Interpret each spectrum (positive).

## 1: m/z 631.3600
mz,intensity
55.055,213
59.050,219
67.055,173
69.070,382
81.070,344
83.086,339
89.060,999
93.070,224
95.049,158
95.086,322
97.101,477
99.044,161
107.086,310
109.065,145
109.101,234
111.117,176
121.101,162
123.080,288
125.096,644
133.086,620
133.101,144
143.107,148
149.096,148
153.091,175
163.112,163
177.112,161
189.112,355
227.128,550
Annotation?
Fragments with one fitting formula: 143.107 C8H15O2+, 111.117 C8H15+, 109.101 C8H13+, 109.065 C7H9O+, 107.086 C8H11+, 97.101 C7H13+, 95.086 C7H11+, 95.049 C6H7O+, 93.070 C7H9+, 89.060 C4H9O2+, 83.086 C6H11+, 81.070 C6H9+, 69.070 C5H9+, 67.055 C5H7+, 59.050 C3H7O+, 55.055 C4H7+. Often a marker: 89.060 (polyethylene glycol unit); isomers are possible. Tentative formulas, best first: C32H56O10P+ 0.25. RT = 3.5 min

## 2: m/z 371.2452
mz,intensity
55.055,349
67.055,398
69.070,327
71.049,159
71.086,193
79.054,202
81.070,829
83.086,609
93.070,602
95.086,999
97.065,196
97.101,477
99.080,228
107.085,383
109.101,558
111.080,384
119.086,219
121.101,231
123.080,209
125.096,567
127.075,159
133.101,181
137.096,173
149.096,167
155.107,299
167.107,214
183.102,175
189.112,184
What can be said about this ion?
Fragments with one fitting formula: 137.096 C9H13O+, 119.086 C9H11+, 109.101 C8H13+, 107.085 C8H11+, 97.101 C7H13+, 95.086 C7H11+, 93.070 C7H9+, 83.086 C6H11+, 81.070 C6H9+, 79.054 C6H7+, 71.086 C5H11+, 71.049 C4H7O+, 69.070 C5H9+, 67.055 C5H7+, 55.055 C4H7+. RT = 3.5 min

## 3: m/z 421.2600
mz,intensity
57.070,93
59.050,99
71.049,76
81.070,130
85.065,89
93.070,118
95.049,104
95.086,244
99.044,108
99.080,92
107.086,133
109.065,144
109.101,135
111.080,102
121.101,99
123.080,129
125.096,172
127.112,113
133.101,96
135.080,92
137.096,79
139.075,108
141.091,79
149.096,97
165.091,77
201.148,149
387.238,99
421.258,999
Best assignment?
Best ion formula, uncertain: C24H37O6+. This scan alone may not settle the call. RT = 3.5 min.
Peaks: 57.070: C4H9+ | 59.050: C3H7O+ | 71.049: C4H7O+ | 81.070: C6H9+ | 85.065: C5H9O+ | 93.070: C7H9+ | 95.049: C6H7O+ | 95.086: C7H11+ | 99.044: C5H7O2+ | 99.080: C6H11O+ | 107.086: C8H11+ | 109.065: C7H9O+ | 109.101: C8H13+ | 111.080: C7H11O+ | 127.112: C8H15O+ | 137.096: C9H13O+ | 139.075: C8H11O2+ | 141.091: C8H13O2+ | 165.091: C10H13O2+ | 201.148: C11H21O3+ | 421.258: precursor

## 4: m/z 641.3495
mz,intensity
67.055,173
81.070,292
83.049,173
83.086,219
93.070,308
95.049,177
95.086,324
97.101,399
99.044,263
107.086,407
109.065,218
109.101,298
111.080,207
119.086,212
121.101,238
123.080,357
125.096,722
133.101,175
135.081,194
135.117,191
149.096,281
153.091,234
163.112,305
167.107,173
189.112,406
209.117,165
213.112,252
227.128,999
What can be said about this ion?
Fragments with one fitting formula: 135.117 C10H15+, 119.086 C9H11+, 111.080 C7H11O+, 109.101 C8H13+, 107.086 C8H11+, 99.044 C5H7O2+, 97.101 C7H13+, 95.086 C7H11+, 95.049 C6H7O+, 93.070 C7H9+, 83.086 C6H11+, 83.049 C5H7O+, 81.070 C6H9+, 67.055 C5H7+. Tentative formulas, best first: C28H53N2O14+ 0.10; C33H53O12+ 0.09. RT = 3.6 min

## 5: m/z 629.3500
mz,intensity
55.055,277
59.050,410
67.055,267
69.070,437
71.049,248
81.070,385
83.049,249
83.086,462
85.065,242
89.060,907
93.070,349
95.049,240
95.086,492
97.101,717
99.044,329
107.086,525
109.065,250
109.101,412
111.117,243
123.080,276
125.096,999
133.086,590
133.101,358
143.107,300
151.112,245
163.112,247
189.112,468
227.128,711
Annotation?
Fragments with one fitting formula: 143.107 C8H15O2+, 111.117 C8H15+, 109.101 C8H13+, 109.065 C7H9O+, 107.086 C8H11+, 99.044 C5H7O2+, 97.101 C7H13+, 95.086 C7H11+, 95.049 C6H7O+, 93.070 C7H9+, 89.060 C4H9O2+, 85.065 C5H9O+, 83.086 C6H11+, 83.049 C5H7O+, 81.070 C6H9+, 71.049 C4H7O+, 69.070 C5H9+, 67.055 C5H7+, 59.050 C3H7O+, 55.055 C4H7+. Often a marker: 89.060 (polyethylene glycol unit); isomers are possible. Tentative formulas, best first: C32H53O12+ 0.13. RT = 3.7 min

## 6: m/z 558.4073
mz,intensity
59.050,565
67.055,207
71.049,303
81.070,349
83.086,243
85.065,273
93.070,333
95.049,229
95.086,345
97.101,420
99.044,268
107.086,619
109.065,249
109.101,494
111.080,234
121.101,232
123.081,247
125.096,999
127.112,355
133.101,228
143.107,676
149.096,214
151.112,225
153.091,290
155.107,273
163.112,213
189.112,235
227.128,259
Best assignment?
Fragments with one fitting formula: 155.107 C9H15O2+, 151.112 C10H15O+, 143.107 C8H15O2+, 127.112 C8H15O+, 109.101 C8H13+, 109.065 C7H9O+, 107.086 C8H11+, 99.044 C5H7O2+, 97.101 C7H13+, 95.086 C7H11+, 93.070 C7H9+, 85.065 C5H9O+, 83.086 C6H11+, 81.070 C6H9+, 71.049 C4H7O+, 67.055 C5H7+, 59.050 C3H7O+. RT = 3.7 min

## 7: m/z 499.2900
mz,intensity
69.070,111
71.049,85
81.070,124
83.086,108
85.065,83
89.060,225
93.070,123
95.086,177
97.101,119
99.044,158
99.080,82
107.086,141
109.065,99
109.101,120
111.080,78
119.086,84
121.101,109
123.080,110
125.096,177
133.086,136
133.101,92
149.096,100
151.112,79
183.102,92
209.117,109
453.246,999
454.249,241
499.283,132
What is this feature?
Tentative formulas, best first: C26H43O9+ 0.70. If C26H43O9+: fragments: 453.246 C24H37O8+, 209.117 C12H17O3+, 183.102 C10H15O3+, 151.112 C10H15O+, 119.086 C9H11+, 111.080 C7H11O+, 109.101 C8H13+, 109.065 C7H9O+, 107.086 C8H11+, 99.080 C6H11O+, 99.044 C5H7O2+, 97.101 C7H13+, 95.086 C7H11+, 93.070 C7H9+, 89.060 C4H9O2+, 85.065 C5H9O+, 83.086 C6H11+, 81.070 C6H9+, 71.049 C4H7O+, 69.070 C5H9+. RT = 3.7 min

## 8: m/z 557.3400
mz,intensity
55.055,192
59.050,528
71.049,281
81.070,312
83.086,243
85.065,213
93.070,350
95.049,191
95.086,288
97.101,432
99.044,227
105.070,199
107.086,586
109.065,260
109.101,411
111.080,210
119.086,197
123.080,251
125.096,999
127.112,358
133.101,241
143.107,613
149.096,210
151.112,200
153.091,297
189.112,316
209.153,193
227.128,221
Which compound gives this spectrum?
Fragments with one fitting formula: 151.112 C10H15O+, 143.107 C8H15O2+, 127.112 C8H15O+, 119.086 C9H11+, 111.080 C7H11O+, 109.101 C8H13+, 109.065 C7H9O+, 107.086 C8H11+, 105.070 C8H9+, 99.044 C5H7O2+, 97.101 C7H13+, 95.086 C7H11+, 93.070 C7H9+, 85.065 C5H9O+, 83.086 C6H11+, 81.070 C6H9+, 71.049 C4H7O+, 59.050 C3H7O+, 55.055 C4H7+. Tentative formulas, best first: C32H49N2O4S+ 0.11. RT = 3.7 min

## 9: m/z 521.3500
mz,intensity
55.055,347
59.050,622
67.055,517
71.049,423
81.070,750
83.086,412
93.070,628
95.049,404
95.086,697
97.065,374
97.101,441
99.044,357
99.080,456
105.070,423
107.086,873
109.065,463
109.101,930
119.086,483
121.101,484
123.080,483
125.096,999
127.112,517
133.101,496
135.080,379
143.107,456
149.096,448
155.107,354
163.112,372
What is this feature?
Fragments with one fitting formula: 163.112 C11H15O+, 155.107 C9H15O2+, 143.107 C8H15O2+, 119.086 C9H11+, 109.101 C8H13+, 109.065 C7H9O+, 107.086 C8H11+, 105.070 C8H9+, 99.080 C6H11O+, 99.044 C5H7O2+, 97.101 C7H13+, 97.065 C6H9O+, 95.086 C7H11+, 95.049 C6H7O+, 93.070 C7H9+, 83.086 C6H11+, 81.070 C6H9+, 71.049 C4H7O+, 67.055 C5H7+, 59.050 C3H7O+, 55.055 C4H7+. Tentative formulas, best first: C27H53O7S+ 0.19. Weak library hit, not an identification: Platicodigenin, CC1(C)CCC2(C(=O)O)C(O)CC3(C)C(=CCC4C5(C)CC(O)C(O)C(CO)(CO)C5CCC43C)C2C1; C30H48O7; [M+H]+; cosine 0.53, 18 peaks. RT = 3.8 min

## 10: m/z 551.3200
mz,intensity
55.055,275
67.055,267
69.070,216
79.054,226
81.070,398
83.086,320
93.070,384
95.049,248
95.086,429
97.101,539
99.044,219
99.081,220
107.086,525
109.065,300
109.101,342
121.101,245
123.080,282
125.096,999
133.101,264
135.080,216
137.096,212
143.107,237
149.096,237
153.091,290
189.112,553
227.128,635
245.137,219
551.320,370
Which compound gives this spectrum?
Tentative formulas, best first: C30H47O9+ 0.63. If C30H47O9+: fragments: 227.128 C12H19O4+, 189.112 C9H17O4+, 153.091 C9H13O2+, 143.107 C8H15O2+, 137.096 C9H13O+, 109.101 C8H13+, 109.065 C7H9O+, 107.086 C8H11+, 99.081 C6H11O+, 99.044 C5H7O2+, 97.101 C7H13+, 95.086 C7H11+, 95.049 C6H7O+, 93.070 C7H9+, 83.086 C6H11+, 81.070 C6H9+, 79.054 C6H7+, 69.070 C5H9+, 67.055 C5H7+, 55.055 C4H7+. RT = 3.8 min

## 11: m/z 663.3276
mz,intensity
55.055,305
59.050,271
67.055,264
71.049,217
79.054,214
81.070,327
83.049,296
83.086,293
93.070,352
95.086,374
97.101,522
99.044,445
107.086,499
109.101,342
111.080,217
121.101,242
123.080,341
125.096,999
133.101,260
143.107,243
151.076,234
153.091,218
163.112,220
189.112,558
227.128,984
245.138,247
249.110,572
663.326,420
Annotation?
Fragments with one fitting formula: 163.112 C11H15O+, 111.080 C7H11O+, 109.101 C8H13+, 107.086 C8H11+, 99.044 C5H7O2+, 97.101 C7H13+, 95.086 C7H11+, 93.070 C7H9+, 83.086 C6H11+, 83.049 C5H7O+, 81.070 C6H9+, 79.054 C6H7+, 71.049 C4H7O+, 67.055 C5H7+, 59.050 C3H7O+, 55.055 C4H7+. RT = 3.8 min

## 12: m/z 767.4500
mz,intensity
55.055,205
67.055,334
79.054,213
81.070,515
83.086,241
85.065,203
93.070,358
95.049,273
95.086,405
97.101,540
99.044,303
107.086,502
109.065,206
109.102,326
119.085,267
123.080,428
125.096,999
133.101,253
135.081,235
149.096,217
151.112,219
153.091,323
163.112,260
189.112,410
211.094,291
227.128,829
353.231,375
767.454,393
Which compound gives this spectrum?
Best ion formula, uncertain: C39H68NaO13+. Another ion of the same compound would help confirm this. RT = 3.9 min.
Peaks: 55.055: C4H7+ | 67.055: C5H7+ | 79.054: C6H7+ | 81.070: C6H9+ | 83.086: C6H11+ | 85.065: C5H9O+ | 93.070: C7H9+ | 95.049: C6H7O+ | 95.086: C7H11+ | 97.101: C7H13+ | 99.044: C5H7O2+ | 107.086: C8H11+ | 109.065: C7H9O+ | 109.102: C8H13+ | 119.085: C9H11+ | 151.112: C10H15O+ | 153.091: C9H13O2+ | 163.112: C11H15O+ | 189.112: C9H17O4+ | 211.094: C9H16NaO4+ | 227.128: C12H19O4+ | 767.454: precursor

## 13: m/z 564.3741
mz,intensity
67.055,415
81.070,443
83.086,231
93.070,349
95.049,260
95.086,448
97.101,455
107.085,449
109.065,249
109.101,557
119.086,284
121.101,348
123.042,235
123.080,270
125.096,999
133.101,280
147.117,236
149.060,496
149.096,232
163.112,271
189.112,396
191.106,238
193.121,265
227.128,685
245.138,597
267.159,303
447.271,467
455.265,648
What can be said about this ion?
Best ion formula, uncertain: C28H54NO10+. Another ion of the same compound would help confirm this. RT = 3.9 min.
Peaks: 67.055: C5H7+ | 81.070: C6H9+ | 83.086: C6H11+ | 93.070: C7H9+ | 95.049: C6H7O+ | 95.086: C7H11+ | 97.101: C7H13+ | 107.085: C8H11+ | 109.065: C7H9O+ | 109.101: C8H13+ | 119.086: C9H11+ | 147.117: C11H15+ | 149.060: C9H9O2+ | 163.112: C11H15O+ | 189.112: C9H17O4+ | 191.106: C12H15O2+ | 193.121: C12H17O2+ | 227.128: C12H19O4+ | 245.138: C12H21O5+ | 267.159: C15H23O4+

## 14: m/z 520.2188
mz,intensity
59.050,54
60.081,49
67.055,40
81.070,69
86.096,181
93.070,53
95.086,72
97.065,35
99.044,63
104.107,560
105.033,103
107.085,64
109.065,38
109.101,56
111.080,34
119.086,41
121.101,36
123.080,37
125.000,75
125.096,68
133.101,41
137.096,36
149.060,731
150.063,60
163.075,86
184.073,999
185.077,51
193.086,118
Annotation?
Fragments with one fitting formula: 109.101 C8H13+, 107.085 C8H11+, 104.107 C5H14NO+, 99.044 C5H7O2+, 95.086 C7H11+, 93.070 C7H9+, 86.096 C5H12N+, 81.070 C6H9+, 59.050 C3H7O+. Often a marker: 104.107 (choline); isomers are possible. RT = 3.9 min

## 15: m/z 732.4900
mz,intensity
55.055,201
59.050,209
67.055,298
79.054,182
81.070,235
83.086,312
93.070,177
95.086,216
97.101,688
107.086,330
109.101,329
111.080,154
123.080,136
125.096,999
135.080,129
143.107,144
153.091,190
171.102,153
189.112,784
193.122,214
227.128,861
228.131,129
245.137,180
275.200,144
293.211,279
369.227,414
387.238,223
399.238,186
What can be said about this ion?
Fragments with one fitting formula: 171.102 C9H15O3+, 143.107 C8H15O2+, 111.080 C7H11O+, 109.101 C8H13+, 107.086 C8H11+, 97.101 C7H13+, 95.086 C7H11+, 93.070 C7H9+, 83.086 C6H11+, 81.070 C6H9+, 79.054 C6H7+, 67.055 C5H7+, 59.050 C3H7O+, 55.055 C4H7+. Tentative formulas, best first: C38H70NO12+ 0.47. RT = 4.0 min

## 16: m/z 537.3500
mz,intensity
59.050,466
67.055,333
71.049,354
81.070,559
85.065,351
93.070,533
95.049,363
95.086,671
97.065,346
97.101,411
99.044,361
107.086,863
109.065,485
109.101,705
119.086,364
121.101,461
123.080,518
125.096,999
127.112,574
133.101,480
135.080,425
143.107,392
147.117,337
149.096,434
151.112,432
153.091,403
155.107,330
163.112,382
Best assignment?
Best ion formula, uncertain: C29H49N2O7+. Another ion of the same compound would help confirm this. RT = 4.0 min.
Peaks: 59.050: C3H7O+ | 67.055: C5H7+ | 71.049: C4H7O+ | 81.070: C6H9+ | 85.065: C5H9O+ | 93.070: C7H9+ | 95.049: C6H7O+ | 95.086: C7H11+ | 97.065: C6H9O+ | 97.101: C7H13+ | 99.044: C5H7O2+ | 107.086: C8H11+ | 109.065: C7H9O+ | 109.101: C8H13+ | 119.086: C9H11+ | 127.112: C8H15O+ | 143.107: C8H15O2+ | 147.117: C11H15+ | 151.112: C10H15O+ | 153.091: C9H13O2+ | 155.107: C9H15O2+ | 163.112: C11H15O+

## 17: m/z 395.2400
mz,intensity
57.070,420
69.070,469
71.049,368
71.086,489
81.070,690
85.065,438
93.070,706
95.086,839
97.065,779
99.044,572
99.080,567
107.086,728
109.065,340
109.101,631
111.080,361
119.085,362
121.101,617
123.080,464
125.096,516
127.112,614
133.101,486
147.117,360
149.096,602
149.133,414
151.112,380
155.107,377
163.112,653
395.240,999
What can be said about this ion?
Best ion formula, uncertain: C20H36NaO6+. Another ion of the same compound would help confirm this. RT = 4.0 min.
Peaks: 57.070: C4H9+ | 69.070: C5H9+ | 71.049: C4H7O+ | 71.086: C5H11+ | 81.070: C6H9+ | 85.065: C5H9O+ | 93.070: C7H9+ | 95.086: C7H11+ | 97.065: C6H9O+ | 99.044: C5H7O2+ | 99.080: C6H11O+ | 107.086: C8H11+ | 109.065: C7H9O+ | 109.101: C8H13+ | 111.080: C7H11O+ | 119.085: C9H11+ | 127.112: C8H15O+ | 147.117: C11H15+ | 149.133: C11H17+ | 151.112: C10H15O+ | 155.107: C9H15O2+ | 163.112: C11H15O+ | 395.240: precursor

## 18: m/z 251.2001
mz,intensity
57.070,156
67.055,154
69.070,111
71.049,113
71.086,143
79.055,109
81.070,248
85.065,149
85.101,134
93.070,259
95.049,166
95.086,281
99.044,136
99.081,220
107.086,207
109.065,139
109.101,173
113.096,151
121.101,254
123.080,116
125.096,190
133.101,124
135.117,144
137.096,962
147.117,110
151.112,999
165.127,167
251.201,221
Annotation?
Composition C16H27O2+; not identified further. This scan alone may not settle the call. RT = 4.0 min.
Peaks: 57.070: C4H9+ (C12H18O2 lost) | 67.055: C5H7+ (C11H20O2 lost) | 69.070: C5H9+ (C11H18O2 lost) | 71.049: C4H7O+ (C12H20O lost) | 71.086: C5H11+ (C11H16O2 lost) | 79.055: C6H7+ (C10H20O2 lost) | 81.070: C6H9+ (C10H18O2 lost) | 85.065: C5H9O+ (C11H18O lost) | 85.101: C6H13+ (C10H14O2 lost) | 93.070: C7H9+ (C9H18O2 lost) | 95.049: C6H7O+ (C10H20O lost) | 95.086: C7H11+ (C9H16O2 lost) | 99.044: C5H7O2+ (C11H20 lost) | 99.081: C6H11O+ (C10H16O lost) | 107.086: C8H11+ (C8H16O2 lost) | 109.065: C7H9O+ (C9H18O lost) | 109.101: C8H13+ (C8H14O2 lost) | 113.096: C7H13O+ (C9H14O lost) | 135.117: C10H15+ (C6H12O2 lost) | 137.096: C9H13O+ (C7H14O lost) | 147.117: C11H15+ (C5H12O2 lost) | 151.112: C10H15O+ (C6H12O lost) | 165.127: C11H17O+ (C5H10O lost) | 251.201: precursor

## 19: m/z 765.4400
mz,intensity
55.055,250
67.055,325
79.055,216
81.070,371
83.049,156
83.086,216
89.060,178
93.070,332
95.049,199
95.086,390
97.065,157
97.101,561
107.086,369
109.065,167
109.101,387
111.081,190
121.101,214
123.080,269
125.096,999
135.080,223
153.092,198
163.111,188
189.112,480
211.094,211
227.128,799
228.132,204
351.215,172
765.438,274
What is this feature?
Likely formula C39H66O13 ([M+Na]+, ion C39H66NaO13+). This scan alone may not settle the call. RT = 4.0 min.
Peaks: 55.055: C4H7+ | 67.055: C5H7+ | 79.055: C6H7+ | 81.070: C6H9+ | 83.049: C5H7O+ | 83.086: C6H11+ | 89.060: C4H9O2+ | 93.070: C7H9+ | 95.049: C6H7O+ | 95.086: C7H11+ | 97.065: C6H9O+ | 97.101: C7H13+ | 107.086: C8H11+ | 109.065: C7H9O+ | 109.101: C8H13+ | 111.081: C7H11O+ | 153.092: C9H13O2+ | 163.111: C11H15O+ | 189.112: C9H17O4+ | 211.094: C9H16NaO4+ | 227.128: C12H19O4+ | 765.438: precursor

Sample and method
Organism: Homo sapiens
Acquired on: Q Exactive
This injection: method: C18 reverse phase, positive ESI, Q Exactive; extract: ethanol-water (9:1); time: day 5; material: oral cavity swab
